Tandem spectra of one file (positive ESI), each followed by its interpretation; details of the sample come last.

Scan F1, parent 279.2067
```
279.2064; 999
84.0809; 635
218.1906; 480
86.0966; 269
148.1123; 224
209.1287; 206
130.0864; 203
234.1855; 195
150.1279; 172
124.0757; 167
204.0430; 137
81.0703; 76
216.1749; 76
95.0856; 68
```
Ion formula probably C16H27N2O2+. This scan alone may not settle the call. Estimated probability 0.75. RT 3.2 min.
Peak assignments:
279.2064: precursor
234.1855: C15H24NO+ (loss of CH3NO)
218.1906: C15H24N+ (loss of CH3NO2)
216.1749: C15H22N+ (loss of CH5NO2)
209.1287: C11H17N2O2+ (loss of C5H10)
150.1279: C10H16N+
148.1123: C10H14N+
130.0864: C6H12NO2+
124.0757: C7H10NO+
95.0856: C7H11+
86.0966: C5H12N+
84.0809: C5H10N+
81.0703: C6H9+

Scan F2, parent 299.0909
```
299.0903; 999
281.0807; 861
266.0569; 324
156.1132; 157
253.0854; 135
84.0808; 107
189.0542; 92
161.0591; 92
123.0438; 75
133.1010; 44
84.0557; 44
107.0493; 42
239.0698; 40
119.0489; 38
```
Neutral losses: H2O to 281.0807, CH2O2 to 253.0854. Small ions: 156.1132 C7H14N3O+, 123.0438 C7H7O2+, 84.0808 C5H10N+, 84.0557 C3H6N3+. RT 3.2 min.

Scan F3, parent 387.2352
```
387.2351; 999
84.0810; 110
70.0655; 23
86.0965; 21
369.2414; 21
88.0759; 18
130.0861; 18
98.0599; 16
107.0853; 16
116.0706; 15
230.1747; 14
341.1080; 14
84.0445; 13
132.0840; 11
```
Small ions: 130.0861 C6H12NO2+, 116.0706 C5H10NO2+, 107.0853 C8H11+, 98.0599 C5H8NO+, 88.0759 C4H10NO+, 86.0965 C5H12N+, 84.0810 C5H10N+, 84.0445 C4H6NO+, 70.0655 C4H8N+. Commonly read as 86.0965 (leucine or isoleucine immonium), 84.0810 (lysine or pipecolate immonium), 70.0655 (proline immonium), though other structures fit. RT 3.2 min.

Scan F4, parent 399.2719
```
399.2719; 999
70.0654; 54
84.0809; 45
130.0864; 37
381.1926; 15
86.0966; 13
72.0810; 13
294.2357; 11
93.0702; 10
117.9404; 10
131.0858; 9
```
Small ions: 131.0858 C10H11+, 130.0864 C6H12NO2+, 93.0702 C7H9+, 86.0966 C5H12N+, 84.0809 C5H10N+, 72.0810 C4H10N+, 70.0654 C4H8N+. Commonly read as 86.0966 (leucine or isoleucine immonium), 84.0809 (lysine or pipecolate immonium), 70.0654 (proline immonium), though other structures fit. RT 3.2 min.

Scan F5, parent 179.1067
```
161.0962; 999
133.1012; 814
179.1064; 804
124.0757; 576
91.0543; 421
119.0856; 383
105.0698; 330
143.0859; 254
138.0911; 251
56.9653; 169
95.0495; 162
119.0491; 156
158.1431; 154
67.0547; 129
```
Neutral losses: H2O to 161.0962, 2 H2O to 143.0859, CH2O2 to 133.1012, C2H4O2 to 119.0856. Small ions: 138.0911 C8H12NO+, 133.1012 C10H13+, 124.0757 C7H10NO+, 119.0856 C9H11+, 105.0698 C8H9+, 95.0495 C6H7O+, 91.0543 C7H7+, 67.0547 C5H7+. Commonly read as 91.0543 (benzyl or tropylium), though other structures fit. RT 3.2 min.

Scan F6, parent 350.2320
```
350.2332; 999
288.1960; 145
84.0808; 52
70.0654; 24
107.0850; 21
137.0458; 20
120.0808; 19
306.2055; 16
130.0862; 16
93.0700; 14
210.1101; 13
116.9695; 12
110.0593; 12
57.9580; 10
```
Ion formula probably C20H32NO4+. Estimated probability 0.76. RT 3.2 min.
Peak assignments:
350.2332: precursor
306.2055: C18H28NO3+ (loss of C2H4O)
288.1960: C18H26NO2+ (loss of C2H6O2)
130.0862: C6H12NO2+
120.0808: C8H10N+
110.0593: C6H8NO+
107.0850: C8H11+
93.0700: C7H9+
84.0808: C5H10N+
70.0654: C4H8N+

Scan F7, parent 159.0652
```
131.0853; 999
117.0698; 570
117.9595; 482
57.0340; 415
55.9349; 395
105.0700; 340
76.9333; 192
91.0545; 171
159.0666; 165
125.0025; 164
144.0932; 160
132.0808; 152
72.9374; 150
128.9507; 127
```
Small ions: 105.0700 C8H9+, 91.0545 C7H7+, 57.0340 C3H5O+. Commonly read as 91.0545 (benzyl or tropylium), though other structures fit. RT 3.2 min.

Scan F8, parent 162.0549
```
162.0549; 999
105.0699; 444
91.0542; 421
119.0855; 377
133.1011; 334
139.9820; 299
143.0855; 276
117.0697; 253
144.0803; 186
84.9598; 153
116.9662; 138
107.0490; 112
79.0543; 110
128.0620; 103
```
Ion C9H8NO2+, likely [M+H]+ of C9H7NO2; structure open. RT 3.2 min.

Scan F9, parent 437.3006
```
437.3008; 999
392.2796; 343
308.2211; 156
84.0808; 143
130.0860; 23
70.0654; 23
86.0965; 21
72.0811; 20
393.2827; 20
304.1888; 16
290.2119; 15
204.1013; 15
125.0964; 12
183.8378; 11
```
Formula candidates: C24H41N2O5+ 0.88. If C24H41N2O5+: peaks explained: 392.2796 C23H38NO4+, 308.2211 C18H30NO3+, 290.2119 C18H28NO2+, 204.1013 C12H14NO2+, 130.0860 C6H12NO2+, 86.0965 C5H12N+, 84.0808 C5H10N+, 72.0811 C4H10N+, 70.0654 C4H8N+. Neutral losses: CH3NO to 392.2796. RT 3.1 min.

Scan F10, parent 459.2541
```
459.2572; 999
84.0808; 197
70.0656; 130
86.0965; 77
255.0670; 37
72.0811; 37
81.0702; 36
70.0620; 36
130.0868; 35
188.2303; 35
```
Ion formula probably C28H32FN4O+. This scan alone may not settle the call. Estimated probability 0.69. RT 3.2 min.
Structure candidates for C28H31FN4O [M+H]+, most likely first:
CCC(c1nc2ccc(C#CC3CN(C4CCC4)C3)cc2n1-c1c(F)cccc1C=O)N(C)C (0.19)
other (0.81)
Peak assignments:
459.2572: precursor
86.0965: C5H12N+
84.0808: C5H10N+
81.0702: C6H9+
72.0811: C4H10N+
70.0656: C4H8N+

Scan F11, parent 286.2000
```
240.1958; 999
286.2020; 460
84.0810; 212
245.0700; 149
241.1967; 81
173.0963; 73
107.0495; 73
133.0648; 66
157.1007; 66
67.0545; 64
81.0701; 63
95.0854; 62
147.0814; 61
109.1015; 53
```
Ion formula probably C15H28NO4+. Estimated probability 0.77. RT 3.2 min.
Peak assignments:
286.2020: precursor
240.1958: C14H26NO2+ (loss of CH2O2)
173.0963: C12H13O+
157.1007: C12H13+
133.0648: C9H9O+
109.1015: C8H13+
107.0495: C7H7O+
95.0854: C7H11+
84.0810: C5H10N+
81.0701: C6H9+
67.0545: C5H7+

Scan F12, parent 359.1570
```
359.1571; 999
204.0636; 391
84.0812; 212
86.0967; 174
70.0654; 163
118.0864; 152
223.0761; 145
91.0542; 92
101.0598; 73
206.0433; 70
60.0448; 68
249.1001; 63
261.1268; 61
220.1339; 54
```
Ion formula probably C17H24N2NaO5+. This scan alone may not settle the call. Estimated probability 0.74. RT 3.2 min.
Peak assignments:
359.1571: precursor
223.0761: C15H11O2+
220.1339: C13H18NO2+
204.0636: C9H11NNaO3+
118.0864: C5H12NO2+
101.0598: C5H9O2+
91.0542: C7H7+
86.0967: C5H12N+
84.0812: C5H10N+
70.0654: C4H8N+
60.0448: C2H6NO+

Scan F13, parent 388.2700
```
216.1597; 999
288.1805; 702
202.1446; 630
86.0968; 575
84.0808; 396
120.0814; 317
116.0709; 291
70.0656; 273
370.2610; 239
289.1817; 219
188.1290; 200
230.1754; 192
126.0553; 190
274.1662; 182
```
Ion formula probably C20H38NO6+. This scan alone may not settle the call. Estimated probability 0.71. RT 3.2 min.
Peak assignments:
288.1805: C14H26NO5+
230.1754: C12H24NO3+
216.1597: C11H22NO3+
202.1446: C10H20NO3+
126.0553: C6H8NO2+
120.0814: C8H10N+
116.0709: C5H10NO2+
86.0968: C5H12N+
84.0808: C5H10N+
70.0656: C4H8N+

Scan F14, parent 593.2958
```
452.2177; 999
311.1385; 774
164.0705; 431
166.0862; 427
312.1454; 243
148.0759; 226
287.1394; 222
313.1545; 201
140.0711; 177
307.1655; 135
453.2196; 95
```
Ion C32H41N4O7+, likely [M+H]+ of C32H40N4O7; structure open. Likely class: Tetrapyrroles and derivatives. Estimated probability 0.88. RT 3.2 min.
Peak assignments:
452.2177: C25H30N3O5+
313.1545: C18H21N2O3+
312.1454: C15H22NO6+
311.1385: C18H19N2O3+
307.1655: C16H23N2O4+
287.1394: C16H19N2O3+
166.0862: C9H12NO2+
164.0705: C9H10NO2+
148.0759: C9H10NO+
140.0711: C7H10NO2+

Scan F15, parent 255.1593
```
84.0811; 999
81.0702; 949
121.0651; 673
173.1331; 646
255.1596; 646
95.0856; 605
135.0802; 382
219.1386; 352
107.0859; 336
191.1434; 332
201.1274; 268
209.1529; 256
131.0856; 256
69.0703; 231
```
Neutral losses: 2 H2O to 219.1386, CH2O2 to 209.1529, 3 H2O to 201.1274, CH2O2 + H2O to 191.1434. Small ions: 135.0802 C9H11O+, 121.0651 C8H9O+, 107.0859 C8H11+, 95.0856 C7H11+, 84.0811 C5H10N+, 81.0702 C6H9+, 69.0703 C5H9+. Commonly read as 84.0811 (lysine or pipecolate immonium), though other structures fit. RT 3.2 min.

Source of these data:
Source: Mus musculus
Instrument: Q Exactive
Preparation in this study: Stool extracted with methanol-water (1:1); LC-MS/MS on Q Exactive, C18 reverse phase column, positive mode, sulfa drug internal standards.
Sleep: sleep deprivation
Treatment: MV
Material: stool
Latitude and longitude as deposited: 42.06 N, 87.67 W
Time: pre sleep deprivation
Extract: methanol-water (1:1)
Method: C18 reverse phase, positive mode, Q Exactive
Strain: C57BL/6N
Data set: ONR Primary - Stool
Tags: sleep, GNPS, ONR, Stool, Metabolomics
Accession: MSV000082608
